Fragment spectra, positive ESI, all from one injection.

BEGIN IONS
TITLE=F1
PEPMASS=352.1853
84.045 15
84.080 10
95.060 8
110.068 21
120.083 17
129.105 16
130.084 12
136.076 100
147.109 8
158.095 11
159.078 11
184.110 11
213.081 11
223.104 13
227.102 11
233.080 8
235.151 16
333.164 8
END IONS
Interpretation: C17H26N3O5+; most likely C17H25N3O5 as [M+H]+. No structure assigned. This scan alone may not settle the call. Estimated probability 0.82. tR 135 s.
Peak assignments: 233.080: C13H13O4+; 227.102: C10H15N2O4+; 159.078: C9H9N3+•; 158.095: C11H12N+; 136.076: C8H10NO+; 95.060: C5H7N2+; 84.080: C5H10N+
Structure candidates for C17H25N3O5 [M+H]+, most likely first: Tyr-Val-Ala, CC(NC(=O)C(NC(=O)C(N)Cc1ccc(O)cc1)C(C)C)C(=O)O 25%; Tyr-Ala-Val, CC(NC(=O)C(N)Cc1ccc(O)cc1)C(=O)NC(C(=O)O)C(C)C 13%; Val-Tyr-Ala, CC(NC(=O)C(Cc1ccc(O)cc1)NC(=O)C(N)C(C)C)C(=O)O 3%; Ala-Tyr-Val, CC(N)C(=O)NC(Cc1ccc(O)cc1)C(=O)NC(C(=O)O)C(C)C 3%; not listed 56%

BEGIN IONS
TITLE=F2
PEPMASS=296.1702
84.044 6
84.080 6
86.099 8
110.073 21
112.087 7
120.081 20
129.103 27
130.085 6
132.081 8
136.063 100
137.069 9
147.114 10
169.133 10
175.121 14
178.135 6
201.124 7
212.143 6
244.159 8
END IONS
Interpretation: Fragments with one fitting formula: 169.133 C9H17N2O+, 84.080 C5H10N+, 84.044 C4H6NO+. Candidate ion formulas, none certain: C13H22N5O3+, score 0.23. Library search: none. tR 157 s.

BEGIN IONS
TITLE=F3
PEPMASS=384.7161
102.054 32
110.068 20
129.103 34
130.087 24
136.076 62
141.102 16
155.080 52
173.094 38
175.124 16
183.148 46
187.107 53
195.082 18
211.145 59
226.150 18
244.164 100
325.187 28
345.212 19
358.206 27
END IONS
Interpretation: Fragments with one fitting formula: 141.102 C7H13N2O+, 102.054 C4H8NO2+. No confident formula. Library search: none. tR 161 s.

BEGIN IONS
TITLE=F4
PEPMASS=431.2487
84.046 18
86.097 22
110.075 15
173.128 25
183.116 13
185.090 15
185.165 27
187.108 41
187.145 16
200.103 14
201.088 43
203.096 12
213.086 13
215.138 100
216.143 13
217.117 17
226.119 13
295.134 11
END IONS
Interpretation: Fragments with one fitting formula: 173.128 C8H17N2O2+. No confident formula. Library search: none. tR 163 s.

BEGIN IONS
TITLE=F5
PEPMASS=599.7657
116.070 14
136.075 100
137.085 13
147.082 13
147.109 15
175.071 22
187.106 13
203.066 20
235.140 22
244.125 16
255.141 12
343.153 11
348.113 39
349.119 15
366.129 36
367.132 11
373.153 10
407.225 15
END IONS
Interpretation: Fragments with one fitting formula: 136.075 C8H10NO+, 116.070 C5H10NO2+. No confident formula. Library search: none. tR 167 s.

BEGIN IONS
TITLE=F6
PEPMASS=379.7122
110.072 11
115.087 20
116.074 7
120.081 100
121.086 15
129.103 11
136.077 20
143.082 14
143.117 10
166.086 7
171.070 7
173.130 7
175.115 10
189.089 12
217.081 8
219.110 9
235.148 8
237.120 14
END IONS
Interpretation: Fragments with one fitting formula: 143.117 C7H15N2O+, 129.103 C6H13N2O+, 115.087 C5H11N2O+. No confident formula. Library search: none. tR 168 s.

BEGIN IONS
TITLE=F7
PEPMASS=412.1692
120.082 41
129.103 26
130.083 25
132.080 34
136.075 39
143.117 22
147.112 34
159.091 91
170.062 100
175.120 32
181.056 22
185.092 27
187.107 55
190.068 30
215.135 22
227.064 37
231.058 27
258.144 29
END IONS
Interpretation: Fragments with one fitting formula: 159.091 C10H11N2+, 147.112 C6H15N2O2+, 132.080 C9H10N+, 129.103 C6H13N2O+. No confident formula. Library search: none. tR 183 s.

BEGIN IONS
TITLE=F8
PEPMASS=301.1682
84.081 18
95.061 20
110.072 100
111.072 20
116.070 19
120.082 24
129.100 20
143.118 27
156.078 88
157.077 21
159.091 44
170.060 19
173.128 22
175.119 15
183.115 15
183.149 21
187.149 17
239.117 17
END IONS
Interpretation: Fragments with one fitting formula: 173.128 C8H17N2O2+, 159.091 C10H11N2+, 143.118 C7H15N2O+, 116.070 C5H10NO2+, 95.061 C5H7N2+. No confident formula. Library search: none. tR 189 s.

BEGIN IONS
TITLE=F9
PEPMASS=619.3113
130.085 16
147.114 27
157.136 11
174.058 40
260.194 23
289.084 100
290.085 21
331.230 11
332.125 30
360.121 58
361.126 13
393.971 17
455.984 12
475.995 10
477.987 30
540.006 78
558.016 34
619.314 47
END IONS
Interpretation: C26H47N6O9S+; most likely C26H46N6O9S as [M+H]+. No structure assigned. Estimated probability 0.87. tR 200 s.
Peak assignments: 619.314: precursor; 360.121: C14H22N3O6S+; 331.230: C18H35O3S+; 174.058: C7H12NO2S+; 130.085: C6H12NO2+

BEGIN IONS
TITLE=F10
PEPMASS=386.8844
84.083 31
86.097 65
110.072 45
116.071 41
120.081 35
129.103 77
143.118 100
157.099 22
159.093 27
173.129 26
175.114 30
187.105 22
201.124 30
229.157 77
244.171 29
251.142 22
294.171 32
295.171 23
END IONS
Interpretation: Fragments with one fitting formula: 116.071 C5H10NO2+, 86.097 C5H12N+. No confident formula. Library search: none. tR 203 s.

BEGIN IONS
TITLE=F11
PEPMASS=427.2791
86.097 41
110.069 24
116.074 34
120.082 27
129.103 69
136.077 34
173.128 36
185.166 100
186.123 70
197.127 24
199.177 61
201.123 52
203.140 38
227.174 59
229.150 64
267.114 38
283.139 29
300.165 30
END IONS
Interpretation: Fragments with one fitting formula: 173.128 C8H17N2O2+. No confident formula. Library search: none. tR 219 s.

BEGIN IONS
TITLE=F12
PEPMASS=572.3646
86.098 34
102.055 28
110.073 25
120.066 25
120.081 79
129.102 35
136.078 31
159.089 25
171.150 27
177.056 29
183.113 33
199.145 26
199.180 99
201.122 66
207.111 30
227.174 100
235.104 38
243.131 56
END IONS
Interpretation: Fragments with one fitting formula: 129.102 C6H13N2O+, 102.055 C4H8NO2+. No confident formula. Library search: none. tR 227 s.

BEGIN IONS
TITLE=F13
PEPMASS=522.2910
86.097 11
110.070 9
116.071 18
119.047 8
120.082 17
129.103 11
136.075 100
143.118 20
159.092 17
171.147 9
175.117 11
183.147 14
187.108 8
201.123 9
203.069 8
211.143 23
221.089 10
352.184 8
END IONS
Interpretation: Fragments with one fitting formula: 143.118 C7H15N2O+, 136.075 C8H10NO+, 116.071 C5H10NO2+. No confident formula. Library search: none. tR 228 s.

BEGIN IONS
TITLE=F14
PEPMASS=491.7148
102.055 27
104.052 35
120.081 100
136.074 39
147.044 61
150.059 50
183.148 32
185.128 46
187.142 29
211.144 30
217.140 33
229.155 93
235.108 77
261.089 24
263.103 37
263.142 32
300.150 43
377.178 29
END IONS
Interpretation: Fragments with one fitting formula: 102.055 C4H8NO2+. No confident formula. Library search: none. tR 234 s.

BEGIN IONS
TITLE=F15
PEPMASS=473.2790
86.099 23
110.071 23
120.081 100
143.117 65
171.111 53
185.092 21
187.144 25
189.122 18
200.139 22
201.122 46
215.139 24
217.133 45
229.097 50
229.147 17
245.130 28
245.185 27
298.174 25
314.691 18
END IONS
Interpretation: Fragments with one fitting formula: 143.117 C7H15N2O+. No confident formula. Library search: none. tR 236 s.

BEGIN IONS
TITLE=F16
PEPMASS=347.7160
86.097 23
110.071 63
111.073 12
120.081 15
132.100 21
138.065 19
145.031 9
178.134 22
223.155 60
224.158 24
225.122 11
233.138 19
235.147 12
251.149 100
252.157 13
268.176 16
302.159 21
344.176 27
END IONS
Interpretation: Fragments with one fitting formula: 110.071 C5H8N3+. No confident formula. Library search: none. tR 241 s.

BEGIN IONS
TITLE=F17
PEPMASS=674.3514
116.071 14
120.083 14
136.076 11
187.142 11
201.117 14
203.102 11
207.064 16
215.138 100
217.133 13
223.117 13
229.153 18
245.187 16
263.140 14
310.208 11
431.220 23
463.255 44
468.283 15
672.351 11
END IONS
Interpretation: Fragments with one fitting formula: 136.076 C8H10NO+, 116.071 C5H10NO2+. No confident formula. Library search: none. tR 243 s.

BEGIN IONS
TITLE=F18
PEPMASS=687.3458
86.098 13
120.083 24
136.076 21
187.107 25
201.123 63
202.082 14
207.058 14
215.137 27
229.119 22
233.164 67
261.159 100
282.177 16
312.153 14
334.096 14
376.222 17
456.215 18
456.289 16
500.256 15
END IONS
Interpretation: Best ion formula, uncertain: C37H47N6O7+. Estimated probability 0.56. tR 244 s.
Peak assignments: 456.289: C31H38NO2+; 456.215: C29H30NO4+; 376.222: C20H30N3O4+; 334.096: C22H12N3O+; 312.153: C12H20N6O4+•; 282.177: C9H24N5O5+; 261.159: C15H21N2O2+; 233.164: C14H21N2O+; 202.082: C7H12N3O4+; 201.123: C9H17N2O3+; 187.107: C8H15N2O3+

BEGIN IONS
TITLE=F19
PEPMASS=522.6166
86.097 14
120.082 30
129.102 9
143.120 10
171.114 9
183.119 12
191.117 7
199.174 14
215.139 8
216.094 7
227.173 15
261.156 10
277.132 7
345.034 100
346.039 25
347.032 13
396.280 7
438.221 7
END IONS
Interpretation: Fragments with one fitting formula: 129.102 C6H13N2O+, 86.097 C5H12N+. No confident formula. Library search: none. tR 266 s.

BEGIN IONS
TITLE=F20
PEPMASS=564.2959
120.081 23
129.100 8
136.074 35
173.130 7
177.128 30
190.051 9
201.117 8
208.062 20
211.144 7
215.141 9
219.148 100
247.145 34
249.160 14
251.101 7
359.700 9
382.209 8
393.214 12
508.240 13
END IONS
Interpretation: No confident formula. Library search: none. tR 269 s.

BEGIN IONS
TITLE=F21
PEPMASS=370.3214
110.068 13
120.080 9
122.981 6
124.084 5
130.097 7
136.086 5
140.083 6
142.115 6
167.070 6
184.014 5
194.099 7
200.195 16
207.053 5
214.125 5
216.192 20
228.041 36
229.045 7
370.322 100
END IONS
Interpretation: Fragments with one fitting formula: 167.070 C9H11O3+, 130.097 C5H12N3O+. No confident formula. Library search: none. tR 304 s.

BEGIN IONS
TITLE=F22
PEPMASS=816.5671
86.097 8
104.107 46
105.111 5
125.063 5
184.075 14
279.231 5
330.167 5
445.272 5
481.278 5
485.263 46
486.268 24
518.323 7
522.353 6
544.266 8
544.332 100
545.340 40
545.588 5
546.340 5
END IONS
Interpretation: Fragments with one fitting formula: 104.107 C5H14NO+, 86.097 C5H12N+. No confident formula. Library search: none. tR 410 s.

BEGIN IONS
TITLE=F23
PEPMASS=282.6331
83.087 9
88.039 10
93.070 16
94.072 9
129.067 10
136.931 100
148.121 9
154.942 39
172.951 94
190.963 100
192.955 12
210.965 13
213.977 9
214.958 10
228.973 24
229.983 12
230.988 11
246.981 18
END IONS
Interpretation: No confident formula. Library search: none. tR 420 s.

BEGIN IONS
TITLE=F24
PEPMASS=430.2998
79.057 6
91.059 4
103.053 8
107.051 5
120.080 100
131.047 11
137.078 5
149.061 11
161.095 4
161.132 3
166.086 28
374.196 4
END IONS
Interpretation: Fragments with one fitting formula: 103.053 C8H7+. No confident formula. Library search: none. tR 493 s.

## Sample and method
Sample origin: Mus musculus
Acquired on: maXis
This injection: method: C18 reverse phase, ESI positive, maXis Impact HD; extract: methanol-water (7:3); health: healthy; background: antibiotic treated (ampicillin, vancomycin, neomycin, metronidazole); material: caecum; treatment: gavage of Glycocholic acid
Dataset: Antibiotic Mice All Tissue
